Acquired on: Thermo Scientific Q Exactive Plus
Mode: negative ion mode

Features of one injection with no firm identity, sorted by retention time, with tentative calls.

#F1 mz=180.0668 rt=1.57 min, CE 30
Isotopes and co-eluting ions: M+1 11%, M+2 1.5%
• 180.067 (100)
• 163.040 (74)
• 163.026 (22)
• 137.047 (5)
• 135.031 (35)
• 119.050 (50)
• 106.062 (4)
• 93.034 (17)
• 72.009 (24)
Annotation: Tentatively Tyrosine, NC(Cc1ccc(O)cc1)C(=O)O (C9H11NO3, [M-H]-). Likely class: Carboxylic acids and derivatives.
Chance of each structure for C9H11NO3 [M-H]-: Tyrosine, NC(Cc1ccc(O)cc1)C(=O)O: 0.62 | 2-amino-3-(5-oxocyclohexa-1,3-dien-1-yl)propanoic acid, NC(CC1=CC=CC(=O)C1)C(=O)O: 0.19 | o-Tyrosine, NC(Cc1ccccc1O)C(=O)O: 0.03 | other: 0.16
Peak formulas, by exact mass: 180.067 C9H10NO3- (precursor) | 163.040 C9H7O3- | 119.050 C8H7O- | 93.034 C6H5O- | 72.009 C2H2NO2-

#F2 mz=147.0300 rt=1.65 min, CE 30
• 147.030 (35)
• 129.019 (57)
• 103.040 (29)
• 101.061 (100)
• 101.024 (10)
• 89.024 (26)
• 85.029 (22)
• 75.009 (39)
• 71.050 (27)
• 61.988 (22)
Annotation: Ion formula C5H7O5-; adduct and structure open. The spectrum may be mixed.
Peak formulas, by exact mass: 147.030 C5H7O5- (precursor) | 129.019 C5H5O4- | 103.040 C4H7O3- | 101.024 C4H5O3- | 89.024 C3H5O3- | 85.029 C4H5O2- | 75.009 C2H3O3-

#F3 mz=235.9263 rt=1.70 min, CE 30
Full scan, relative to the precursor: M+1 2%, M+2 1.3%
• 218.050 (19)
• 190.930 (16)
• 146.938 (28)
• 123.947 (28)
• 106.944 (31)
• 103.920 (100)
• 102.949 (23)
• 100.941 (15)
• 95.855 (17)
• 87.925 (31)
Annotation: Likely inorganic or metal-containing ion.

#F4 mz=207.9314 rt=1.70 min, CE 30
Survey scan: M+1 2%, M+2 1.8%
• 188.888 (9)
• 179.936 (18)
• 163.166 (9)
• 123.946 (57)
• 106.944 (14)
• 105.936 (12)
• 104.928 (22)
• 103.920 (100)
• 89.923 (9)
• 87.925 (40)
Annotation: Likely inorganic or metal-containing ion.

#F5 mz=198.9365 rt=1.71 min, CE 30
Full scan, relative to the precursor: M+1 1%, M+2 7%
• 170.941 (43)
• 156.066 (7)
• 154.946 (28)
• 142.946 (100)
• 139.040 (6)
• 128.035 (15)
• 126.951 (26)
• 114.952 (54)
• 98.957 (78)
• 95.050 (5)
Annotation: Likely inorganic or metal-containing ion.

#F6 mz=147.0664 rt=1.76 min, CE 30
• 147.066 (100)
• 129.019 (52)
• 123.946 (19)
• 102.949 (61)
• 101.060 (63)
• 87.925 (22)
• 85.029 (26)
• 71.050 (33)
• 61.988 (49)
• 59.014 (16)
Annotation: Ion formula C6H11O4-; adduct and structure open. Some main peaks are unassigned, so the spectrum may be mixed. The spectrum may be mixed.

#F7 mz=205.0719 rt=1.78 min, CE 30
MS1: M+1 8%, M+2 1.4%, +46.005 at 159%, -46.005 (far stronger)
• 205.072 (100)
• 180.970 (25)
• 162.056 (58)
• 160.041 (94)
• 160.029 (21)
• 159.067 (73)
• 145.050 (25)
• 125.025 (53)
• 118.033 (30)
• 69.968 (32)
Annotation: Tentative composition C8H13O6-. Some main peaks are unassigned, so the spectrum may be mixed.

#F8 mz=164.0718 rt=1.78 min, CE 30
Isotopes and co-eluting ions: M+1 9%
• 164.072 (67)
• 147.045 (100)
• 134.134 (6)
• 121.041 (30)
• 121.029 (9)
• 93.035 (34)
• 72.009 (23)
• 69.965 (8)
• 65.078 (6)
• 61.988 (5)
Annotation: [M-H]- of C9H11NO2; probably Phenylalanine, NC(Cc1ccccc1)C(=O)O or a near isomer. Likely class: Carboxylic acids and derivatives.
Chance of each structure for C9H11NO2 [M-H]-: Phenylalanine, NC(Cc1ccccc1)C(=O)O: 0.41 | other: 0.59
Peak formulas, by exact mass: 164.072 C9H10NO2- (precursor) | 147.045 C9H7O2- | 121.029 C7H5O2- | 93.035 C6H5O- | 72.009 C2H2NO2-
